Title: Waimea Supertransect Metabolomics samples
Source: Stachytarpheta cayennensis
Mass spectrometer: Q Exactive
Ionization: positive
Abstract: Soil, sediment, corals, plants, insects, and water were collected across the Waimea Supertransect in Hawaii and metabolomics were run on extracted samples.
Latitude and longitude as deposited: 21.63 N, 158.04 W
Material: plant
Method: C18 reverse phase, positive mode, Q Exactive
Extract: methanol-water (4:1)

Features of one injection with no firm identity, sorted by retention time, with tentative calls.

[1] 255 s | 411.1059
145.0284 | 5 <C9H5O2+> / 161.0233 | 3 / 173.0233 | 14 / 175.0388 | 3 / 177.0547 | 2 / 187.0389 | 13 <C11H7O3+> / 191.0337 | 16 <C10H7O4+> / 193.0495 | 4 / 205.0494 | 100 <C11H9O4+> / 206.0571 | 4 / 207.0649 | 14 <C11H11O4+> / 219.0647 | 15 <C12H11O4+> / 233.0439 | 3 / 235.0756 | 2 / 263.0700 | 7 <C17H11O3+> / 273.0541 | 5 / 291.0648 | 13 <C18H11O4+> / 301.0491 | 3 / 319.0599 | 14 <C19H11O5+ (loss of C3H8O3)> / 323.0912 | 2 / 333.0755 | 4 / 335.0905 | 2 / 347.0550 | 7 <C20H11O6+ (loss of C2H8O2)> / 351.0859 | 11 <C20H15O6+ (loss of C2H4O2)> / 361.0698 | 3 / 379.0805 | 14 / 397.0914 | 7 <C21H17O8+ (loss of CH2)> / 411.1060 | 10 <precursor>
Best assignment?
Best ion formula, uncertain: C22H19O8+. Estimated probability 0.50.

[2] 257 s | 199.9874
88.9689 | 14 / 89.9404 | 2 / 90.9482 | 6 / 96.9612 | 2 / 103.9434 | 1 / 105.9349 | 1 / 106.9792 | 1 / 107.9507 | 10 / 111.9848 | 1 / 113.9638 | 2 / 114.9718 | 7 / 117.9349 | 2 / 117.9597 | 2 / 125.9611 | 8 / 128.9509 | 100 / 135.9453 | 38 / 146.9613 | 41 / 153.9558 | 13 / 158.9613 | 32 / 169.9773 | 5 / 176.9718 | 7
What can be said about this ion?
Likely inorganic or metal-containing ion. Estimated probability 0.80.

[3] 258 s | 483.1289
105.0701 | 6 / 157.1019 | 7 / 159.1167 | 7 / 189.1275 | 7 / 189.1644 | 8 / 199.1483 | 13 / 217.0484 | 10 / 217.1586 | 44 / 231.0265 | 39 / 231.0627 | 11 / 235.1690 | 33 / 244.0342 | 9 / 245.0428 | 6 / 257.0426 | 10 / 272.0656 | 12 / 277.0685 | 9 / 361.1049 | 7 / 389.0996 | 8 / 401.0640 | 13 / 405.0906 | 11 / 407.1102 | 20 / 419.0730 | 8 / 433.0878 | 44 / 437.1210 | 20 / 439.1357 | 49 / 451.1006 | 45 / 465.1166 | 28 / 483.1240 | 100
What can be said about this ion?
Fragments with one fitting formula: 159.1167 C12H15+, 157.1019 C12H13+, 105.0701 C8H9+.

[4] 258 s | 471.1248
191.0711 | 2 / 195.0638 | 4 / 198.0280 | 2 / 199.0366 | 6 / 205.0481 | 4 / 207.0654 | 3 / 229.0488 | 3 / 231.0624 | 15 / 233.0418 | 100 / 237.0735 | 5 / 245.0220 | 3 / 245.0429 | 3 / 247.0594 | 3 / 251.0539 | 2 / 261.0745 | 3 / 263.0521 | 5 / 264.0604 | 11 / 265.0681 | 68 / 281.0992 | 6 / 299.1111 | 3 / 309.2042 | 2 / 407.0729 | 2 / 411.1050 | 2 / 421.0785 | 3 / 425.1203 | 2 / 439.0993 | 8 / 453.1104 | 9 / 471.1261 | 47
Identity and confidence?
Not annotated.

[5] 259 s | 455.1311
197.0208 | 18 <C10H6NaO3+> / 198.0286 | 22 <C10H7NaO3+•> / 199.0365 | 14 <C10H8NaO3+> / 201.0522 | 1 / 202.0596 | 5 / 203.0678 | 2 / 213.0520 | 2 / 229.0470 | 100 <C11H10NaO4+> / 230.0546 | 5 / 231.0626 | 26 <C11H12NaO4+> / 247.0567 | 6 / 249.0731 | 6 <C11H14NaO5+> / 276.0750 | 3 / 310.1069 | 2 / 338.1025 | 2 / 345.0731 | 4 / 349.1063 | 1 / 373.0678 | 25 / 377.0993 | 14 <C20H18NaO6+ (loss of C2H6O3)> / 381.1313 | 3 / 387.0826 | 1 / 405.0941 | 44 / 409.1255 | 20 <C21H22NaO7+ (loss of CH2O2)> / 411.1409 | 1 / 419.1099 | 3 / 423.1048 | 21 <C21H20NaO8+ (loss of CH4O)> / 437.1203 | 55 <C22H22NaO8+ (loss of H2O)> / 455.1315 | 43 <precursor>
What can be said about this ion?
Best ion formula, uncertain: C22H24NaO9+. Estimated probability 0.66.

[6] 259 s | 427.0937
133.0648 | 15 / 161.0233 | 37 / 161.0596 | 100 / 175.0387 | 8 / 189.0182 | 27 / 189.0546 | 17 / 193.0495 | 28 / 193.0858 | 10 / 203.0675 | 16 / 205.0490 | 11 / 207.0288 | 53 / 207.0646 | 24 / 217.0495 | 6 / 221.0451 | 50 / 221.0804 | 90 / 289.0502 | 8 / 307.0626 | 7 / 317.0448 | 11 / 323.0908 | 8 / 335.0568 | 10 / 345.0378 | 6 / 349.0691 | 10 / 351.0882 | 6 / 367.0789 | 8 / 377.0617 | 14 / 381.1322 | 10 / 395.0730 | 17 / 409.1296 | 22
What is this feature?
Probably not a sample metabolite as such: calcium adduct ion, CaC14H27O10S+. Estimated probability 0.64.

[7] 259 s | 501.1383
175.0387 | 3 / 193.0501 | 3 / 200.1520 | 3 / 203.0320 | 3 / 207.0650 | 3 / 219.0262 | 5 <C9H8NaO5+> / 231.0263 | 6 <C10H8NaO5+> / 233.0419 | 100 <C10H10NaO5+> / 235.0574 | 18 <C10H12NaO5+> / 244.0350 | 4 / 245.0425 | 2 / 251.0524 | 2 / 262.0447 | 2 / 263.0523 | 90 <C11H12NaO6+> / 277.0673 | 9 / 294.0706 | 7 / 295.0785 | 87 <C12H16NaO7+> / 367.1180 | 2 / 399.1059 | 2 / 419.0729 | 4 / 423.1059 | 3 / 433.0922 | 2 / 441.1153 | 4 / 451.1002 | 13 / 455.1304 | 3 / 469.1121 | 14 <C22H22NaO10+ (loss of CH4O)> / 483.1275 | 13 <C23H24NaO10+ (loss of H2O)> / 501.1371 | 60 <precursor>
Best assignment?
Likely formula C23H26O11 ([M+Na]+, ion C23H26NaO11+). Estimated probability 0.85.

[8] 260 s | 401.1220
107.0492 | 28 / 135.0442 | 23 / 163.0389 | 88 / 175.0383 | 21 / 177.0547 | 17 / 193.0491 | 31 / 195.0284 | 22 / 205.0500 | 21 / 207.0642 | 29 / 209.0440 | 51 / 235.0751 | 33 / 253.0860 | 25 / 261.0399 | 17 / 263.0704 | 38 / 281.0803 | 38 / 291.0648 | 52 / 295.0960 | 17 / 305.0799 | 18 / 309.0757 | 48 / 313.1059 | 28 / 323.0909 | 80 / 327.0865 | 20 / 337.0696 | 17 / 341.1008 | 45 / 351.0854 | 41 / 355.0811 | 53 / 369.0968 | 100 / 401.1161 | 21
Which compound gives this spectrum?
Probably not a sample metabolite as such: calcium adduct ion, CaC15H25N2O8+. Estimated probability 0.72.

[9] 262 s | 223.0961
75.0448 | 4 / 76.0477 | 2 / 77.0486 | 2 / 79.0546 | 1 / 91.0546 | 3 / 103.0546 | 9 <C8H7+> / 105.0699 | 2 / 107.0495 | 4 <C7H7O+> / 121.0650 | 1 / 123.0805 | 8 <C8H11O+> / 131.0491 | 55 <C9H7O+ (loss of C3H8O3)> / 135.0442 | 5 <C8H7O2+ (loss of C4H8O2)> / 145.0280 | 2 / 149.0232 | 2 / 149.0594 | 2 / 150.0628 | 1 / 159.0438 | 27 <C10H7O2+ (loss of C2H8O2)> / 161.0235 | 4 / 163.0391 | 5 <C9H7O3+ (loss of C3H8O)> / 163.0760 | 6 <C10H11O2+ (loss of C2H4O2)> / 173.0233 | 14 / 177.0545 | 100 <C10H9O3+ (loss of C2H6O)> / 191.0340 | 11 / 191.0702 | 71 <C11H11O3+ (loss of CH4O)> / 195.0912 | 5 / 205.0490 | 7 / 209.0441 | 4 / 223.0963 | 22 <precursor>
Which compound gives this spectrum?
Likely formula C12H14O4 ([M+H]+, ion C12H15O4+). Estimated probability 0.89.
Candidates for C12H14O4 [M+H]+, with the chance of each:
- dimethyl 2-benzylpropanedioate, COC(=O)C(Cc1ccccc1)C(=O)OC (0.06)
- dimethyl 3,3a,6,6a-tetrahydropentalene-1,4-dicarboxylate, COC(=O)C1=CCC2C(C(=O)OC)=CCC12 (0.04)
- none of these (0.90)

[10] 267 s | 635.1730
192.0392 | 8 / 205.0470 | 5 <C9H10NaO4+> / 228.0390 | 3 / 229.0470 | 56 <C11H10NaO4+> / 245.0420 | 5 <C11H10NaO5+> / 247.0576 | 2 / 260.0653 | 100 <C12H13NaO5+•> / 261.0732 | 1 / 278.0755 | 2 / 368.1248 | 1 / 397.0895 | 7 <C19H18NaO8+> / 398.0957 | 1 / 429.1155 | 9 <C20H22NaO9+> / 433.0918 | 1 / 465.1150 | 1 / 466.1228 | 2 / 467.1342 | 1 / 547.1934 | 3 / 559.1576 | 2 / 591.1842 | 4 / 603.1469 | 20 <C30H28NaO12+ (loss of CH4O)> / 635.1732 | 35 <precursor>
What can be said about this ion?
Best ion formula, uncertain: C31H32NaO13+. Estimated probability 0.66.

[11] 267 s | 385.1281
147.0445 | 27 <C9H7O2+> / 163.0390 | 21 <C9H7O3+> / 175.0386 | 53 <C10H7O3+> / 193.0491 | 51 <C10H9O4+> / 205.0491 | 38 <C11H9O4+> / 207.0648 | 100 <C11H11O4+> / 219.0803 | 15 <C16H11O+> / 237.0897 | 32 / 247.0747 | 25 / 249.0902 | 24 / 251.0702 | 15 <C16H11O3+> / 251.1069 | 28 <C17H15O2+> / 265.0855 | 83 <C17H13O3+> / 275.0703 | 38 <C18H11O3+> / 279.1017 | 38 <C18H15O3+> / 283.0970 | 15 <C17H15O4+> / 293.0800 | 97 / 297.1108 | 33 / 303.0655 | 21 <C19H11O4+ (loss of C2H10O3)> / 307.0960 | 75 <C19H15O4+ (loss of C2H6O3)> / 311.1291 | 21 <C19H19O4+ (loss of C2H2O3)> / 321.0751 | 45 / 325.1056 | 50 / 335.0920 | 54 <C20H15O5+ (loss of CH6O2)> / 339.1230 | 17 <C20H19O5+ (loss of CH2O2)> / 353.1011 | 58 / 357.1345 | 17 <C20H21O6+ (loss of CO)> / 385.1263 | 18 <precursor>
Best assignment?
Likely formula C21H20O7 ([M+H]+, ion C21H21O7+). Estimated probability 0.71.

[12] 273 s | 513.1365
201.0518 | 4 <C10H10NaO3+> / 216.0756 | 6 / 217.0474 | 5 <C10H10NaO4+> / 217.0829 | 5 / 229.0469 | 33 <C11H10NaO4+> / 231.0626 | 20 <C11H12NaO4+> / 243.0259 | 7 <C11H8NaO5+> / 244.0340 | 50 <C11H9NaO5+•> / 245.0418 | 9 <C11H10NaO5+> / 247.0574 | 5 <C11H12NaO5+> / 259.0575 | 4 / 260.0652 | 29 <C12H13NaO5+•> / 261.0730 | 75 <C12H14NaO5+> / 275.0522 | 23 <C12H12NaO6+> / 276.0601 | 74 <C12H13NaO6+•> / 277.0682 | 4 <C12H14NaO6+> / 407.1461 | 5 <C22H24NaO6+> / 419.1098 | 8 <C22H20NaO7+ (loss of C2H6O4)> / 420.0813 | 4 / 421.0872 | 4 / 425.1563 | 5 / 437.1203 | 30 <C22H22NaO8+ (loss of C2H4O3)> / 449.0837 | 53 / 451.1358 | 12 <C23H24NaO8+ (loss of CH2O3)> / 469.1465 | 26 <C23H26NaO9+ (loss of CO2)> / 481.1100 | 100 <C23H22NaO10+ (loss of CH4O)> / 495.1257 | 10 <C24H24NaO10+ (loss of H2O)> / 513.1364 | 100 <precursor>
Which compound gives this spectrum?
Likely formula C24H26O11 ([M+Na]+, ion C24H26NaO11+). Estimated probability 0.88.

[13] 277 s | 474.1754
173.0230 | 6 / 187.0381 | 7 / 191.0338 | 7 <C10H7O4+> / 193.0504 | 3 / 205.0494 | 100 <C11H9O4+> / 207.0650 | 20 <C11H11O4+> / 219.0647 | 12 <C12H11O4+> / 227.0313 | 23 / 228.0389 | 41 / 229.0469 | 50 / 231.0624 | 6 / 232.0659 | 6 <C5H14NO9+> / 247.0588 | 3 / 248.0604 | 2 / 251.0288 | 8 / 252.0317 | 9 / 263.0720 | 3 / 265.0694 | 3 / 266.0726 | 2 / 291.0642 | 7 / 319.0598 | 9 / 335.0924 | 5 / 347.0565 | 5 / 351.0860 | 9 / 379.0809 | 17 <C21H15O7+ (loss of C3H13NO2)> / 397.0907 | 10 / 411.1071 | 45 <C22H19O8+ (loss of C2H9NO)> / 433.0894 | 27
Annotation?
Likely formula C24H24O9 ([M+NH4]+, ion C24H28NO9+). Estimated probability 0.88.

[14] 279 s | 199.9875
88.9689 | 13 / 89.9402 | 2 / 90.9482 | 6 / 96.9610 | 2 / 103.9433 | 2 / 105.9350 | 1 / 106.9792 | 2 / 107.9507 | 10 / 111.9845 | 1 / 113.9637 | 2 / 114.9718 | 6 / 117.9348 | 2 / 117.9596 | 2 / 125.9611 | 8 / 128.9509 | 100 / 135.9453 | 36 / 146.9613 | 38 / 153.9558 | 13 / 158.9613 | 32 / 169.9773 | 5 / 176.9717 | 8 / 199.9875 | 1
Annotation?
Likely inorganic or metal-containing ion. Estimated probability 0.80.

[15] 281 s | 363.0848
90.9770 | 3 / 158.9638 | 1 / 167.0698 | 2 / 190.0774 | 1 / 191.0853 | 3 / 219.0801 | 3 / 247.0756 | 11 <C17H11O2+> / 275.0700 | 27 <C18H11O3+ (loss of C3H4O3)> / 280.9911 | 1 / 303.0649 | 100 <C19H11O4+ (loss of C2H4O2)> / 307.0962 | 2 / 331.0599 | 22 <C20H11O5+ (loss of CH4O)> / 335.0913 | 4 <C20H15O5+ (loss of CO)> / 363.0860 | 50 <precursor>
Annotation?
Best ion formula, uncertain: C21H15O6+. Estimated probability 0.81.

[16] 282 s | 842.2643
147.0439 | 4 <C9H7O2+> / 165.0545 | 2 / 175.0388 | 17 <C10H7O3+> / 179.0702 | 1 / 193.0495 | 17 <C10H9O4+> / 207.0650 | 100 <C11H11O4+> / 309.1117 | 3 / 335.0909 | 2 / 337.1067 | 5 <C20H17O5+> / 363.0857 | 2
What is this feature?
Best ion formula, uncertain: C44H44NO16+. This ion alone may not settle the call. Estimated probability 0.83.

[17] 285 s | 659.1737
188.0440 | 10 / 199.0355 | 9 / 202.0597 | 29 <C10H11NaO3+•> / 229.0474 | 12 <C11H10NaO4+> / 230.0552 | 15 <C11H11NaO4+•> / 231.0632 | 12 <C11H12NaO4+> / 245.0428 | 13 <C11H10NaO5+> / 246.0499 | 17 <C11H11NaO5+•> / 335.0892 | 12 <C18H16NaO5+> / 349.1053 | 9 <C19H18NaO5+> / 363.1207 | 10 <C20H20NaO5+> / 375.0827 | 17 / 389.0990 | 12 <C21H18NaO6+> / 391.1168 | 8 <C21H20NaO6+> / 407.1097 | 100 <C21H20NaO7+> / 418.1030 | 11 <C22H19NaO7+•> / 419.0656 | 8 / 419.1103 | 14 <C22H20NaO7+> / 435.1045 | 17 <C22H20NaO8+> / 436.1117 | 21 / 437.1201 | 14 <C22H22NaO8+> / 451.1001 | 62 <C22H20NaO9+> / 453.1141 | 14 <C31H17O4+> / 597.1707 | 8 / 609.1338 | 10 / 615.1805 | 23 / 641.1558 | 19 / 659.1728 | 61 <precursor>
Annotation?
Likely formula C33H32O13 ([M+Na]+, ion C33H32NaO13+). Estimated probability 0.72.

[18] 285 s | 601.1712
149.0598 | 16 <C9H9O2+> / 189.0550 | 32 <C11H9O3+> / 191.0696 | 22 / 193.0495 | 12 <C10H9O4+> / 205.0496 | 23 <C11H9O4+> / 206.0579 | 18 <C11H10O4+•> / 207.0654 | 19 <C11H11O4+> / 247.0753 | 11 <C17H11O2+> / 275.0702 | 36 <C18H11O3+> / 293.0804 | 11 <C18H13O4+> / 303.0646 | 46 / 307.0966 | 34 <C19H15O4+> / 321.0750 | 18 / 331.0595 | 54 / 335.0916 | 100 <C20H15O5+> / 363.0860 | 57 <C21H15O6+> / 365.1026 | 31 <C21H17O6+> / 367.1179 | 19 <C21H19O6+> / 377.1011 | 11 / 389.0652 | 13 <C22H13O7+> / 395.1132 | 13 <C22H19O7+> / 421.0965 | 12 / 481.1275 | 12 <C29H21O7+> / 491.1142 | 13 <C30H19O7+> / 509.1215 | 17 / 537.1162 | 15 / 551.1326 | 23 / 601.1691 | 50 <precursor>
Annotation?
Best ion formula, uncertain: C33H29O11+. Estimated probability 0.71.

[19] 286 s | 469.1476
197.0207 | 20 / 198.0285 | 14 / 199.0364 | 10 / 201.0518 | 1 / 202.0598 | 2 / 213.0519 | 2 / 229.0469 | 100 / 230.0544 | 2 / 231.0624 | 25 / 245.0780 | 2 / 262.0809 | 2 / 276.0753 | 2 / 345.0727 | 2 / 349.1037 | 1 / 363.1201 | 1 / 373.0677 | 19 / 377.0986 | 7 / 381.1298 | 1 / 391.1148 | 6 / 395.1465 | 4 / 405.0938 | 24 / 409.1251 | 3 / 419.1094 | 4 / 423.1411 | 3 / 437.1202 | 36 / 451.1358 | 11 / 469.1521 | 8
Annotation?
Formula candidates: C18H30O12P+ 0.57; C23H26NaO9+ 0.16. The first would be C18H29O12P as [M+H]+. If C18H30O12P+: fragments: 451.1358 C18H28O11P+, 437.1202 C17H26O11P+, 419.1094 C17H24O10P+, 405.0938 C16H22O10P+, 391.1148 C16H24O9P+, 373.0677 C15H18O9P+, 231.0624 C6H16O7P+, 229.0469 C6H14O7P+, 199.0364 C5H12O6P+, 197.0207 C5H10O6P+.
